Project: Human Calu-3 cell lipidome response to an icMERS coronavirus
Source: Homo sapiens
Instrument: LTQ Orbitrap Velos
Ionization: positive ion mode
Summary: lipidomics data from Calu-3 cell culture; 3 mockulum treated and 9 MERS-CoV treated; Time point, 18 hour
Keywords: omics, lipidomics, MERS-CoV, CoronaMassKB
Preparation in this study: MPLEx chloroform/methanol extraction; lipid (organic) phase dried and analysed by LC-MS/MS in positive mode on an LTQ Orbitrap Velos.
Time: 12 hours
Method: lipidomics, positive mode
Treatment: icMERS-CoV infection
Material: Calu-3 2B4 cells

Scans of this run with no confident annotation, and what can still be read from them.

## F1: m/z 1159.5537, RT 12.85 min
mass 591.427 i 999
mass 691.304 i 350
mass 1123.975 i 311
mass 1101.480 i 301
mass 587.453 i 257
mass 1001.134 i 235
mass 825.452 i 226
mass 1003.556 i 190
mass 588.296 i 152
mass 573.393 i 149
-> Ion formula probably C72H80NaO12+. Another ion of the same compound would help confirm this. Some main peaks are unassigned, so the spectrum may be mixed.

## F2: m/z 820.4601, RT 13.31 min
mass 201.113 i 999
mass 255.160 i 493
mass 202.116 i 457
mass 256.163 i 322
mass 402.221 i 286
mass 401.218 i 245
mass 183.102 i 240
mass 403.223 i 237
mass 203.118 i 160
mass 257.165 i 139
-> No annotation.

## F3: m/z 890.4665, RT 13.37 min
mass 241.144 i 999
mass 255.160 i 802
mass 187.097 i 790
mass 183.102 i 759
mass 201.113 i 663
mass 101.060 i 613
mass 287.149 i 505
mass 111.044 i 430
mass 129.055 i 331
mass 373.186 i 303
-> Fragments with one fitting formula: 129.055 C6H9O3+, 111.044 C6H7O2+, 101.060 C5H9O2+.
